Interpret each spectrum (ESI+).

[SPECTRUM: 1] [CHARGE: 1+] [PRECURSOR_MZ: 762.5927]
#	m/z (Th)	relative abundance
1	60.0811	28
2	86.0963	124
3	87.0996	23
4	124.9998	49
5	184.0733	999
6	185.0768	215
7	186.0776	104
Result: Probably PC 34:1, C42H82NO8P, as [M+H]+. What was isolated is the M+2 isotope of that ion. Estimated probability 0.84. Retention time: 5.7 min.

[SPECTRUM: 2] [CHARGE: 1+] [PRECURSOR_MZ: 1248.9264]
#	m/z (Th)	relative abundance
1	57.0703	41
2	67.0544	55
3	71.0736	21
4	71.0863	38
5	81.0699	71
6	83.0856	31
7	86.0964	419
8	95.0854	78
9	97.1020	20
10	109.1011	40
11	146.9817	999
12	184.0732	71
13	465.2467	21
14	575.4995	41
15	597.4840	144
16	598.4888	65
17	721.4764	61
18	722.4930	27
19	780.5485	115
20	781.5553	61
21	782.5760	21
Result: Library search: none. No confident formula. By mass alone: 95.0854 C7H11+, 86.0964 C5H12N+, 81.0699 C6H9+, 67.0544 C5H7+. Retention time: 5.7 min.

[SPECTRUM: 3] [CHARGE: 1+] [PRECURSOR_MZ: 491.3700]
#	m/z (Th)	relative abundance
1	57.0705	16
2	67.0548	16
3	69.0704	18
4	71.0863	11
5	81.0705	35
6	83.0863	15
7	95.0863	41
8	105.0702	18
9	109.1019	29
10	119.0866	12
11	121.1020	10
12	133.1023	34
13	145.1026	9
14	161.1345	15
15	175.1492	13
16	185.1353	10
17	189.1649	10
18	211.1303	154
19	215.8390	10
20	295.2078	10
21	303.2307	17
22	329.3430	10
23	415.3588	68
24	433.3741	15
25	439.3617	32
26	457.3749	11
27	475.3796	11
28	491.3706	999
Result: Best ion formula, uncertain: C30H51O5+. This scan alone may not settle the call. Estimated probability 0.73. Retention time: 5.7 min.

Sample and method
Sample origin: Homo sapiens
MS platform: Q Exactive
Preparation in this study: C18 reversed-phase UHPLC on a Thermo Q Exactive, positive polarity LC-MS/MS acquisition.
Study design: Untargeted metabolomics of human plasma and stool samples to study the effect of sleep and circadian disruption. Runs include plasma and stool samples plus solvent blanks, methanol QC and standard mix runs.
Material: blood plasma
Method: C18 RP-UHPLC, positive mode, Q Exactive
Project: ONR HumanStudy
Accession: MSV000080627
